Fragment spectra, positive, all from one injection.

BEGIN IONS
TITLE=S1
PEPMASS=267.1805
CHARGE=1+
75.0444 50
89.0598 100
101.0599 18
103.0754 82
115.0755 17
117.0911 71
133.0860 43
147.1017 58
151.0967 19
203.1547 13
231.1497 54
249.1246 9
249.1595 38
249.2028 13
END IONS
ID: Candidate ion formulas, none certain: C12H27O6+, score 0.68. Top candidate: [M+H]+ of C12H26O6. Under C12H27O6+: fragments: 151.0967 C6H15O4+, 147.1017 C7H15O3+, 133.0860 C6H13O3+, 117.0911 C6H13O2+, 115.0755 C6H11O2+, 103.0754 C5H11O2+, 101.0599 C5H9O2+, 89.0598 C4H9O2+, 75.0444 C3H7O2+. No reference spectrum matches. RT 3.7 min.

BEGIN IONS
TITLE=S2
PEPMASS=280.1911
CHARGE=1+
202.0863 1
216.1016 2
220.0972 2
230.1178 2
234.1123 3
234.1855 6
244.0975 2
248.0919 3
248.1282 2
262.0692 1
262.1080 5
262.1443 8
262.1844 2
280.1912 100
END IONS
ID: Best ion formula, uncertain: C16H26NO3+. RT 3.8 min.

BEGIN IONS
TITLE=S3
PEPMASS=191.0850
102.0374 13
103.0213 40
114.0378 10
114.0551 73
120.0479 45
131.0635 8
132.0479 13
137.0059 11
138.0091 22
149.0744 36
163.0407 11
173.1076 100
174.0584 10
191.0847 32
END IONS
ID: Ion C7H15N2O2S+, likely [M+H]+ of C7H14N2O2S; structure open. A better scan would help confirm this. Estimated probability 0.84. RT 3.8 min.
Chance of each structure for C7H14N2O2S [M+H]+: S-[2-(3-aminopropanoylamino)ethyl] ethanethioate, CC(=O)SCCNC(=O)CCN (34%) | CC(=O)NCCC(=O)SCCN (in silico) (3%) | something else (63%)
Assigned peaks: m/z 102.0374 C4H8NS+ (loss of C3H7NO2) | m/z 103.0213 C4H7OS+ (loss of C3H8N2O) | m/z 114.0378 C5H8NS+ (loss of C2H7NO2) | m/z 114.0551 C5H8NO2+ (loss of C2H7NS) | m/z 120.0479 C4H10NOS+ (loss of C3H5NO) | m/z 131.0635 C5H11N2S+ (loss of C2H4O2) | m/z 132.0479 C5H10NOS+ (loss of C2H5NO) | m/z 149.0744 C5H13N2OS+ (loss of C2H2O) | m/z 174.0584 C7H12NO2S+ (loss of NH3) | m/z 191.0847 precursor

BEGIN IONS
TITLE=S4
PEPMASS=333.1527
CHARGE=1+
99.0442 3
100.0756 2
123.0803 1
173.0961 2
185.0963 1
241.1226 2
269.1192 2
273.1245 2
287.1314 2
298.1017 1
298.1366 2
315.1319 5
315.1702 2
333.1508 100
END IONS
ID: The ion is C13H26NaO8+. This ion alone may not settle the call. RT 3.8 min.

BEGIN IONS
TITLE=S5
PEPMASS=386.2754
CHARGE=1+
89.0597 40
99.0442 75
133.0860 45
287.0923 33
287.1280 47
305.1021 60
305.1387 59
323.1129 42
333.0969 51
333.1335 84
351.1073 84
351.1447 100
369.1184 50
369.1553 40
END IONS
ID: The ion is C17H40NO8+. A better scan would help confirm this. Some main peaks are unassigned, so the spectrum may be mixed. RT 3.8 min.

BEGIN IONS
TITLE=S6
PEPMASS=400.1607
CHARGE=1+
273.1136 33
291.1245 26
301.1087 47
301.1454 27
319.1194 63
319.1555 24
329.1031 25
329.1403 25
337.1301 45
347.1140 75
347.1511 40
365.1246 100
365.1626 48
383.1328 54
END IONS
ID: Ion C18H26NO9+, likely [M+NH4]+ of C18H22O9; structure open. RT 3.8 min.

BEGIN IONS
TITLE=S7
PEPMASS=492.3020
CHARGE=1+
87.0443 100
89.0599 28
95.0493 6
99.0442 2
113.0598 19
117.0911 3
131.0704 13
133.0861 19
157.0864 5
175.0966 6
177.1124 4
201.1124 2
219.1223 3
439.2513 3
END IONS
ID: [M+NH4]+ of C20H42O12; a weak lead is OCCOCCOCCOCCOCCOOCCOCCOCCOCCOCCO or something close to it. Likely class: Organooxygen compounds. Estimated probability 0.52. RT 3.8 min.
Chance of each structure for C20H42O12 [M+NH4]+: OCCOCCOCCOCCOCCOOCCOCCOCCOCCOCCO (20%) | something else (80%)
Assigned peaks: m/z 87.0443 C4H7O2+ | m/z 89.0599 C4H9O2+ | m/z 95.0493 C6H7O+ | m/z 113.0598 C6H9O2+ | m/z 131.0704 C6H11O3+ | m/z 133.0861 C6H13O3+ | m/z 157.0864 C8H13O3+ | m/z 175.0966 C8H15O4+ | m/z 177.1124 C8H17O4+

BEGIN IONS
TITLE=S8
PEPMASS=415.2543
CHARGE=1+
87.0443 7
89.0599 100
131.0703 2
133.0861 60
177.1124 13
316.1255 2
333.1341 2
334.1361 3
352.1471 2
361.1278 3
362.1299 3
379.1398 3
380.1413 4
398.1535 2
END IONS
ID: [M+H]+ of C18H38O10, probably Nonaethylene glycol, OCCOCCOCCOCCOCCOCCOCCOCCOCCO. Estimated probability 0.89. RT 3.9 min.
Chance of each structure for C18H38O10 [M+H]+: Nonaethylene glycol, OCCOCCOCCOCCOCCOCCOCCOCCOCCO (89%) | something else (11%)
Assigned peaks: m/z 87.0443 C4H7O2+ | m/z 89.0599 C4H9O2+ from *CCOCCO | m/z 133.0861 C6H13O3+ from *CCOCCOCCO | m/z 177.1124 C8H17O4+ from *CCOCCOCCOCCO

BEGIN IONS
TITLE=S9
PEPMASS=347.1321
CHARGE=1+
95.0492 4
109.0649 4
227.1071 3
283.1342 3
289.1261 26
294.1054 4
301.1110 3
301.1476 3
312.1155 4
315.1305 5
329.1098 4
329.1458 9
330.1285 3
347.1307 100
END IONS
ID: Ion C13H24NaO9+, likely [M+Na]+ of C13H24O9; structure open. This ion alone may not settle the call. Estimated probability 0.80. RT 3.9 min.
Assigned peaks: m/z 95.0492 C6H7O+ | m/z 109.0649 C7H9O+ | m/z 289.1261 C11H22NaO7+ (loss of C2H2O2) | m/z 347.1307 precursor

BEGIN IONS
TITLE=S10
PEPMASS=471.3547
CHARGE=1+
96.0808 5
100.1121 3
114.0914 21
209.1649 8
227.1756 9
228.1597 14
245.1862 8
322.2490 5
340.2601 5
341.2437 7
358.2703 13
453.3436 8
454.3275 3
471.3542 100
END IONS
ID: [M+H]+ of C24H46N4O5, probably NCCCCCC(=O)NCCCCCC(=O)NCCCCCC(=O)NCCCCCC(=O)O. Estimated probability 0.77. RT 4.0 min.
Chance of each structure for C24H46N4O5 [M+H]+: NCCCCCC(=O)NCCCCCC(=O)NCCCCCC(=O)NCCCCCC(=O)O (77%) | something else (23%)
Assigned peaks: m/z 96.0808 C6H10N+ | m/z 100.1121 C6H14N+ | m/z 114.0914 C6H12NO+ from *C(=O)CCCCCN | m/z 209.1649 C12H21N2O+ | m/z 227.1756 C12H23N2O2+ from *C(=O)CCCCCNC(=O)CCCCCN | m/z 228.1597 C12H22NO3+ from *CCCCCC(=O)NCCCCCC(=O)O | m/z 245.1862 C12H25N2O3+ from *NCCCCCC(=O)NCCCCCC(=O)O | m/z 322.2490 C18H32N3O2+ (loss of C6H15NO3) | m/z 340.2601 C18H34N3O3+ from *C(=O)CCCCCNC(=O)CCCCCNC(=O)CCCCCN | m/z 341.2437 C18H33N2O4+ from *CCCCCC(=O)NCCCCCC(=O)NCCCCCC(=O)O | m/z 358.2703 C18H36N3O4+ from *NCCCCCC(=O)NCCCCCC(=O)NCCCCCC(=O)O | m/z 453.3436 C24H45N4O4+ (loss of H2O) | m/z 454.3275 C24H44N3O5+ (loss of NH3) | m/z 471.3542 precursor

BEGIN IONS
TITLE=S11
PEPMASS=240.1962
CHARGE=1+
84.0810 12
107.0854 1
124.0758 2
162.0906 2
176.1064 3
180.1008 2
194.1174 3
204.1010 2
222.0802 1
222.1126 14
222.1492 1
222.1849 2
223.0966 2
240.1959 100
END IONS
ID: Best ion formula, uncertain: C14H26NO2+. The call may need more than this one scan. RT 4.1 min.

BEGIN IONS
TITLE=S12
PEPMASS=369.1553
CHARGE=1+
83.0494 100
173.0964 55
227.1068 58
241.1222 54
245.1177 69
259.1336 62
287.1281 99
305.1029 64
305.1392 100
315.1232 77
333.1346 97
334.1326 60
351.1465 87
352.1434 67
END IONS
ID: Ion C18H25O8+, likely [M+H]+ of C18H24O8; structure open. Estimated probability 0.87. RT 4.1 min.
Assigned peaks: m/z 83.0494 C5H7O+ | m/z 173.0964 C12H13O+ (loss of C6H12O7) | m/z 227.1068 C15H15O2+ (loss of C3H10O6) | m/z 241.1222 C16H17O2+ (loss of C2H8O6) | m/z 245.1177 C15H17O3+ (loss of C3H8O5) | m/z 259.1336 C16H19O3+ (loss of C2H6O5) | m/z 287.1281 C17H19O4+ (loss of CH6O4) | m/z 305.1029 C16H17O6+ (loss of C2H8O2) | m/z 305.1392 C17H21O5+ (loss of CH2O2 + H2O) | m/z 315.1232 C18H19O5+ (loss of 3 H2O)

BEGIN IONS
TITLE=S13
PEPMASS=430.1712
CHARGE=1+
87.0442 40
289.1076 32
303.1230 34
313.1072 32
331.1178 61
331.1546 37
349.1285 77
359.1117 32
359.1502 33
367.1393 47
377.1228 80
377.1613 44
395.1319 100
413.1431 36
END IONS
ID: Ion C19H28NO10+, likely [M+NH4]+ of C19H24O10; structure open. Estimated probability 0.97. RT 4.1 min.
Assigned peaks: m/z 87.0442 C4H7O2+ | m/z 289.1076 C16H17O5+ (loss of C3H11NO5) | m/z 303.1230 C17H19O5+ (loss of C2H9NO5) | m/z 313.1072 C18H17O5+ (loss of CH11NO5) | m/z 331.1178 C18H19O6+ (loss of CH9NO4) | m/z 349.1285 C18H21O7+ (loss of CH7NO3) | m/z 359.1117 C19H19O7+ (loss of H9NO3) | m/z 367.1393 C18H23O8+ (loss of CH5NO2) | m/z 377.1228 C19H21O8+ (loss of 2 H2O + NH3)

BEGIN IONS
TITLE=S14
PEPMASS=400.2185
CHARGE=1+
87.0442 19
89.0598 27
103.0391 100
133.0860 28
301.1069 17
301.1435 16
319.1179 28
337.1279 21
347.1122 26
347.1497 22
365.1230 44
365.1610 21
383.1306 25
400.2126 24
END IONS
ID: Ion C16H34NO10+, likely [M+NH4]+ of C16H30O10; structure open. Some main peaks are unassigned, so the spectrum may be mixed. RT 4.2 min.

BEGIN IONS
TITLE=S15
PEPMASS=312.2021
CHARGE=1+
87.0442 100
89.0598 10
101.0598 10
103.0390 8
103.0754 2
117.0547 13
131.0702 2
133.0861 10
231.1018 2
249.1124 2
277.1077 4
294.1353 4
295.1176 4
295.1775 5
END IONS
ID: Best ion formula, uncertain: C13H30NO7+. Estimated probability 0.66. RT 4.4 min.
Chance of each structure for C13H26O7 [M+NH4]+: COCCOCCOCCOCCOCCC(=O)OC (7%) | COCCOCCOCCOCCOCCOC(C)=O (7%) | something else (86%)
Assigned peaks: m/z 87.0442 C4H7O2+ | m/z 89.0598 C4H9O2+ | m/z 101.0598 C5H9O2+ | m/z 103.0390 C4H7O3+ | m/z 117.0547 C5H9O3+ (loss of C8H21NO4) | m/z 133.0861 C6H13O3+ (loss of C7H17NO4)

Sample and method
Source given for the study: environmental samples
Acquired on: Q Exactive
Study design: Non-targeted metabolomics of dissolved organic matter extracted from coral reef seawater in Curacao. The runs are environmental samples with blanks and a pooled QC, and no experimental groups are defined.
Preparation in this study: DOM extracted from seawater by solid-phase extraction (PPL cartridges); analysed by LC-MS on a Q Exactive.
Setting: coral reef
Extract: solid-phase extraction (PPL)
Material: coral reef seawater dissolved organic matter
Method: Q Exactive LC-MS
Data set: DOM - Curacao Coral Reef
Tags: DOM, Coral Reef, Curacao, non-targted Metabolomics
